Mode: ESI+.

MsmsSpectrum(Title=1, PrecursorMz=497.2792, mz_array=[497.2792,441.2182,303.1848,442.2159,285.1775,441.2596], intensity_array=[100,32,6,5,4,3], annotation=["precursor","C24H35NaO4P+ (loss of C4H8)","","","",""])
ID: Likely formula C28H43O4P ([M+Na]+, ion C28H43NaO4P+). Class: Organic phosphoric acids and derivatives. This ion alone may not settle the call. Estimated probability 0.84. Retention 8.2 min.

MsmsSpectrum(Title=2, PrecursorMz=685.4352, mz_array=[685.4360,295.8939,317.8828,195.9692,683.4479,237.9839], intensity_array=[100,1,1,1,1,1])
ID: The ion is C42H63NaO4P+. This ion alone may not settle the call. Retention 11.8 min.

MsmsSpectrum(Title=3, PrecursorMz=537.5364, mz_array=[282.2795,283.2830,299.3053,281.2954,300.3105,537.5370], intensity_array=[100,22,17,14,5,4], annotation=["C18H36NO+","","","C18H37N2+","","precursor"])
ID: Tentatively N-[2-(hexadecanoylamino)ethyl]hexadecanamide, CCCCCCCCCCCCCCCC(=O)NCCNC(=O)CCCCCCCCCCCCCCC or a related isomer (C34H68N2O2, [M+H]+). Class: Fatty Acyls. Estimated probability 0.68. Retention 12.0 min.
Candidates for C34H68N2O2 [M+H]+, with the chance of each: N-[2-(hexadecanoylamino)ethyl]hexadecanamide, CCCCCCCCCCCCCCCC(=O)NCCNC(=O)CCCCCCCCCCCCCCC: 0.68; not listed: 0.32

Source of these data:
Organism: Coffea arabica
Mass spectrometer: maXis
Study design: Coffee products (ground, whole-bean and brewed) were profiled by untargeted LC-MS/MS as part of a food metabolomics class project. The design compares solid coffee extracts with brewed liquid coffee extracts across commercial products.
Preparation in this study: Solid coffee extracted in ethanol-water 19:1, brewed coffee in ethanol-water 9:1 (FoodOmics protocol); sulfadimethoxine internal standard; C18 reverse-phase UHPLC, Bruker maXis Impact HD, ESI positive, MS/MS.
Material: brewed liquid coffee
Extract: ethanol-water (9:1)
Method: C18 reverse phase UHPLC, maXis Impact HD, ESI positive
Latitude and longitude as deposited: 32.87 N, 117.23 W
Coffee form: ground
Title: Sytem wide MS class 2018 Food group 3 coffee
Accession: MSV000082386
